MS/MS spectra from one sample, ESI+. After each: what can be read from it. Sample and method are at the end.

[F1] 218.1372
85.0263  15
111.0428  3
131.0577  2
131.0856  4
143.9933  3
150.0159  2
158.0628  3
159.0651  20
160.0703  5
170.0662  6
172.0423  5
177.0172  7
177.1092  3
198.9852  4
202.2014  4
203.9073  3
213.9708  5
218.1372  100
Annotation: Ion formula probably C10H20NO4+. Retention 0.5 min.

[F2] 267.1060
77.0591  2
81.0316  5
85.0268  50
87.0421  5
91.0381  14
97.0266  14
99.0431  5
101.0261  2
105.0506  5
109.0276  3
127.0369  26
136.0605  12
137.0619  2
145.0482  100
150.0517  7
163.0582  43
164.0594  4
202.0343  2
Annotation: Ion formula probably C10H19O8+. Retention 0.6 min.
Assigned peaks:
81.0316 C5H5O+
85.0268 C4H5O2+
87.0421 C4H7O2+
91.0381 C3H7O3+
97.0266 C5H5O2+
99.0431 C5H7O2+
127.0369 C6H7O3+
145.0482 C6H9O4+
163.0582 C6H11O5+

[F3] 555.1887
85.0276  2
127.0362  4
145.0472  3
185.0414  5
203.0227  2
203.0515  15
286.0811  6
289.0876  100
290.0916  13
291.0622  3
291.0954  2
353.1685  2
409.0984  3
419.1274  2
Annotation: Ion formula probably C20H36NaO16+. Retention 0.6 min.

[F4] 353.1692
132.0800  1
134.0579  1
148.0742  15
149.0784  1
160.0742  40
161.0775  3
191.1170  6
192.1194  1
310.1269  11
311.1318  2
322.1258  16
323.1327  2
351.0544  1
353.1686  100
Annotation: Tentatively CNCCc1c[nH]c2ccc(OC3OC(CO)C(O)C(O)C3O)cc12 or a related isomer (C17H24N2O6, [M+H]+). Class: Organooxygen compounds. Retention 0.6 min.
Assigned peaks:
148.0742 C9H10NO+
160.0742 C10H10NO+
191.1170 C11H15N2O+
310.1269 C15H20NO6+ loss of C2H5N
322.1258 C16H20NO6+ loss of CH5N
353.1686 C17H25N2O6+ precursor
Candidates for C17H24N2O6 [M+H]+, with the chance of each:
CNCCc1c[nH]c2ccc(OC3OC(CO)C(O)C(O)C3O)cc12, p=64%
CNCCc1c[nH]c2cc(OC3OC(CO)C(O)C(O)C3O)ccc12 (in silico), p=3%
something else, p=33%

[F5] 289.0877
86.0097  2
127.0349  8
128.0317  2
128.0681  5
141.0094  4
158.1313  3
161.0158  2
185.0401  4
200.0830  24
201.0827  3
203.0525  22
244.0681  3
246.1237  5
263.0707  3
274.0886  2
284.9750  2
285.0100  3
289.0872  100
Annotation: Ion formula C10H18NaO8+; adduct and structure open. A better scan would help confirm this. Retention 0.6 min.

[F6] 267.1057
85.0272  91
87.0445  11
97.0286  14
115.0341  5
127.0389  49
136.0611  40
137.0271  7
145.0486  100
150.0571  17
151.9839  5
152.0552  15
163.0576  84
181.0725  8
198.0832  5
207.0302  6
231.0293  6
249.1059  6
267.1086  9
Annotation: Ion formula probably C10H19O8+. Retention 0.6 min.
Assigned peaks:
85.0272 C4H5O2+
87.0445 C4H7O2+
97.0286 C5H5O2+
127.0389 C6H7O3+
145.0486 C6H9O4+
163.0576 C6H11O5+

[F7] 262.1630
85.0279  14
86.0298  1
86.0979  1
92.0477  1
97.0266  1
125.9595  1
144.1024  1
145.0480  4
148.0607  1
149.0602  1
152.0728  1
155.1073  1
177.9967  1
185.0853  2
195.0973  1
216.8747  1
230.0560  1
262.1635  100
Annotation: Ion formula probably C12H24NO5+. A better scan would help confirm this. Retention 0.6 min.
Assigned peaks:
85.0279 C4H5O2+
92.0477 C6H6N+
97.0266 C5H5O2+
145.0480 C6H9O4+
262.1635 C12H24NO5+ precursor

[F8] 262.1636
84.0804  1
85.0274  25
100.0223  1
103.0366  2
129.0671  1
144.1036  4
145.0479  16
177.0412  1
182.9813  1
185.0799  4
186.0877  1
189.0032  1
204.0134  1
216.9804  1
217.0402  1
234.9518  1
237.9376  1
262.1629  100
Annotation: Ion formula probably C12H24NO5+. Retention 0.6 min.
Assigned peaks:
84.0804 C5H10N+
85.0274 C4H5O2+
145.0479 C6H9O4+
185.0799 C9H13O4+ loss of C3H11NO
262.1629 C12H24NO5+ precursor

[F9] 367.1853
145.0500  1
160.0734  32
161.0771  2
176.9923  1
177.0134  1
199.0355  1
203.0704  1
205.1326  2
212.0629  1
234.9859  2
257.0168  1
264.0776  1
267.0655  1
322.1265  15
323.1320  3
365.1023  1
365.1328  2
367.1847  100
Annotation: Tentatively CN(C)CCc1c[nH]c2ccc(OC3OC(CO)C(O)C(O)C3O)cc12 or a related isomer (C18H26N2O6, [M+H]+). Retention 0.6 min.
Assigned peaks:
160.0734 C10H10NO+
205.1326 C12H17N2O+
322.1265 C16H20NO6+ loss of C2H7N
367.1847 C18H27N2O6+ precursor
Candidates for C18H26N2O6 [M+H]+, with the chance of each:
CN(C)CCc1c[nH]c2ccc(OC3OC(CO)C(O)C(O)C3O)cc12, p=51%
CN(C)CCc1c[nH]c2cc(OC3OC(CO)C(O)C(O)C3O)ccc12, p=18%
something else, p=31%

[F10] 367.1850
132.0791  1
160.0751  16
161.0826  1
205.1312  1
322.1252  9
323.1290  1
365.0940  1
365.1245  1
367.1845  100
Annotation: Tentatively CN(C)CCc1c[nH]c2ccc(OC3OC(CO)C(O)C(O)C3O)cc12 or a related isomer (C18H26N2O6, [M+H]+). Retention 0.7 min.
Assigned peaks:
132.0791 C9H10N+
160.0751 C10H10NO+
205.1312 C12H17N2O+
322.1252 C16H20NO6+ loss of C2H7N
367.1845 C18H27N2O6+ precursor
Candidates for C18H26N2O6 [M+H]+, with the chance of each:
CN(C)CCc1c[nH]c2ccc(OC3OC(CO)C(O)C(O)C3O)cc12, p=54%
CN(C)CCc1c[nH]c2cc(OC3OC(CO)C(O)C(O)C3O)ccc12, p=18%
something else, p=28%

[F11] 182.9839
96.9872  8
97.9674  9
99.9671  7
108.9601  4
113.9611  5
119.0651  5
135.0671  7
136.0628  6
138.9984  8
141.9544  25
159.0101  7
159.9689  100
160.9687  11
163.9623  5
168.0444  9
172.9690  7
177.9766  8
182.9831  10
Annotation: Likely inorganic or metal-containing ion. A better scan would help confirm this. Retention 0.7 min.

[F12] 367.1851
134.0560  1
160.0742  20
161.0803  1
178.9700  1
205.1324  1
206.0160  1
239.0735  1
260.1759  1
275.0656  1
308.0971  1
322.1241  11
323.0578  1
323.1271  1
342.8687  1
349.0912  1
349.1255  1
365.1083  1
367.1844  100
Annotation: Tentatively CN(C)CCc1c[nH]c2ccc(OC3OC(CO)C(O)C(O)C3O)cc12 or a related isomer (C18H26N2O6, [M+H]+). Retention 0.7 min.
Assigned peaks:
160.0742 C10H10NO+
205.1324 C12H17N2O+
322.1241 C16H20NO6+ loss of C2H7N
367.1844 C18H27N2O6+ precursor
Candidates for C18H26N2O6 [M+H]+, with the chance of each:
CN(C)CCc1c[nH]c2ccc(OC3OC(CO)C(O)C(O)C3O)cc12, p=53%
CN(C)CCc1c[nH]c2cc(OC3OC(CO)C(O)C(O)C3O)ccc12, p=18%
something else, p=29%

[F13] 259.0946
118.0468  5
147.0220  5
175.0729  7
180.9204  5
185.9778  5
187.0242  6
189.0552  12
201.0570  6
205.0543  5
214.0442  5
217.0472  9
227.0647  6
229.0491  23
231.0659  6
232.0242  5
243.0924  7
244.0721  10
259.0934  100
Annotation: Ion formula C15H15O4+; adduct and structure open. A better scan would help confirm this. Retention 0.7 min.

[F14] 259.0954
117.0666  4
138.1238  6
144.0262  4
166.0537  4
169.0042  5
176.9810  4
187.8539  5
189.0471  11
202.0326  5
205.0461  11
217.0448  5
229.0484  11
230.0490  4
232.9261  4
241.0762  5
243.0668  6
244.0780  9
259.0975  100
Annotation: Formula: undetermined. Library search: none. Retention 0.7 min.

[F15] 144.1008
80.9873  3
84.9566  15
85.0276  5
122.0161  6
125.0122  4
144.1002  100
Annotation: Ion formula probably C7H14NO2+. A better scan would help confirm this. Retention 0.7 min.

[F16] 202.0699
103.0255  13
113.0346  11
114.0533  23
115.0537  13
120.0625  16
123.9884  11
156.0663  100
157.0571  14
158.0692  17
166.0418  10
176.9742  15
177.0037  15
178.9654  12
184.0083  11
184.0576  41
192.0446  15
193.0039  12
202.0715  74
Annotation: Precursor loses H2O to 184.0576. Fragments with one fitting formula: 115.0537 C9H7+. Formula: undetermined. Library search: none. Retention 0.7 min.

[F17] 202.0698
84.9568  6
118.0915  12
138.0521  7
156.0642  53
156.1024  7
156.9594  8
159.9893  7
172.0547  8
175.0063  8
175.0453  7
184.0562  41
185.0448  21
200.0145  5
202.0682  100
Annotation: Ion formula C8H12NO5+; adduct and structure open. A better scan would help confirm this. Retention 0.7 min.

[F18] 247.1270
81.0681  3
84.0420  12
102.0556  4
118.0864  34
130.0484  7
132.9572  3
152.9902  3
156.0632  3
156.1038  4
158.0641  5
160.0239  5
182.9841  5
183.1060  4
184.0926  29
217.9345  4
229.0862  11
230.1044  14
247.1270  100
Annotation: Ion formula probably C10H19N2O5+. A better scan would help confirm this. Retention 0.8 min.

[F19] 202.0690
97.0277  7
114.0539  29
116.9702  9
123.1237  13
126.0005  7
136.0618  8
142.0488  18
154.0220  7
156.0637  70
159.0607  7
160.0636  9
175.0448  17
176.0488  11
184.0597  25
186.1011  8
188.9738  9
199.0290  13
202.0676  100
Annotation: Ion formula probably C8H12NO5+. A better scan would help confirm this. Retention 0.8 min.
Assigned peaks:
97.0277 C5H5O2+
114.0539 C5H8NO2+ loss of C3H4O3
142.0488 C6H8NO3+ loss of C2H4O2
156.0637 C7H10NO3+ loss of CH2O2
184.0597 C8H10NO4+ loss of H2O
202.0676 C8H12NO5+ precursor

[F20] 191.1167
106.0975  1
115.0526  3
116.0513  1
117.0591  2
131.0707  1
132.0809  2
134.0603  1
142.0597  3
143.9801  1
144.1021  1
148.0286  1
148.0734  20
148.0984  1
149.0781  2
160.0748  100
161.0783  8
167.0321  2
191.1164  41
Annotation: Likely N-Methylserotonin, CNCCc1c[nH]c2ccc(O)cc12 (C11H14N2O, [M+H]+). Class: Indoles and derivatives. Retention 0.8 min.
Assigned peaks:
148.0734 C9H10NO+ loss of C2H5N
160.0748 C10H10NO+ loss of CH5N
191.1164 C11H15N2O+ precursor
Candidates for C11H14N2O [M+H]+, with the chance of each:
N-Methylserotonin, CNCCc1c[nH]c2ccc(O)cc12, p=77%
something else, p=23%

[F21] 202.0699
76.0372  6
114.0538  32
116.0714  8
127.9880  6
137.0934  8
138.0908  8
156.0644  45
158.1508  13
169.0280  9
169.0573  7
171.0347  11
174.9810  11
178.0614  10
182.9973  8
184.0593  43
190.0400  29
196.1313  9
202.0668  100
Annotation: Candidate ion formulas, none certain: C8H12NO5+ 0.86. Top candidate: [M+H]+ of C8H11NO5. Under C8H12NO5+: fragment formulas: 184.0593 C8H10NO4+, 156.0644 C7H10NO3+, 114.0538 C5H8NO2+, 76.0372 C2H6NO2+. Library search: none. Retention 0.8 min.

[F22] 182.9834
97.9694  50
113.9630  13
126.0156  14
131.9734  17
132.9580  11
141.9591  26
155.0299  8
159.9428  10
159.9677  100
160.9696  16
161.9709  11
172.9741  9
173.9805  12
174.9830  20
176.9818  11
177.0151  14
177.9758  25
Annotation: Likely inorganic or metal-containing ion. Retention 0.8 min.

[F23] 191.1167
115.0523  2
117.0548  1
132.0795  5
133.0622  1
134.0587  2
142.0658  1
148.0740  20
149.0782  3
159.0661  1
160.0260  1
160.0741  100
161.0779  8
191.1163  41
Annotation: Likely N-Methylserotonin, CNCCc1c[nH]c2ccc(O)cc12 (C11H14N2O, [M+H]+). Class: Indoles and derivatives. Retention 0.8 min.
Assigned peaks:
132.0795 C9H10N+ loss of C2H5NO
148.0740 C9H10NO+ loss of C2H5N
160.0741 C10H10NO+ loss of CH5N
191.1163 C11H15N2O+ precursor
Candidates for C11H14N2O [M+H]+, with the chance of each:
N-Methylserotonin, CNCCc1c[nH]c2ccc(O)cc12, p=78%
something else, p=22%

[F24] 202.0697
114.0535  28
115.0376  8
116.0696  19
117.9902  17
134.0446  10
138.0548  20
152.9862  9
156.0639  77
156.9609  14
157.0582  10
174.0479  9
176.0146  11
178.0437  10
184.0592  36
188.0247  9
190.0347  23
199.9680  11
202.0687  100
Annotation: Ion formula probably C8H12NO5+. Retention 0.8 min.
Assigned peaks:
114.0535 C5H8NO2+ loss of C3H4O3
115.0376 C5H7O3+ loss of C3H5NO2
116.0696 C5H10NO2+ loss of C3H2O3
134.0446 C4H8NO4+ loss of C4H4O
138.0548 C7H8NO2+ loss of CH2O2 + H2O
156.0639 C7H10NO3+ loss of CH2O2
184.0592 C8H10NO4+ loss of H2O
202.0687 C8H12NO5+ precursor

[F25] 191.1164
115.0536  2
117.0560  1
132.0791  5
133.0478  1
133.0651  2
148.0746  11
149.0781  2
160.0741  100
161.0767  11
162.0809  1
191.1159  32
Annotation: Likely N-Methylserotonin, CNCCc1c[nH]c2ccc(O)cc12 (C11H14N2O, [M+H]+). Class: Indoles and derivatives. Retention 0.8 min.
Assigned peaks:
132.0791 C9H10N+ loss of C2H5NO
148.0746 C9H10NO+ loss of C2H5N
160.0741 C10H10NO+ loss of CH5N
191.1159 C11H15N2O+ precursor
Candidates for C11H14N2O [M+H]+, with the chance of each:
N-Methylserotonin, CNCCc1c[nH]c2ccc(O)cc12, p=78%
something else, p=22%

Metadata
Source: Citrus sinensis
MS platform: maXis 4G
Preparation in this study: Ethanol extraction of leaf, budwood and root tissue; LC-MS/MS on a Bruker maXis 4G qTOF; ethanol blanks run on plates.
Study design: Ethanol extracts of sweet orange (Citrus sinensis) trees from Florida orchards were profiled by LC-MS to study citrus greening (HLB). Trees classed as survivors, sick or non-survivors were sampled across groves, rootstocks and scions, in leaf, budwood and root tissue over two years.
Disease rating: 2.5
Health: Survivor
Extract: ethanol
Material: Roots
Genotype: rootstock Sour Orange
Setting: orchard grove
Strain: Parson Brown scion
Study: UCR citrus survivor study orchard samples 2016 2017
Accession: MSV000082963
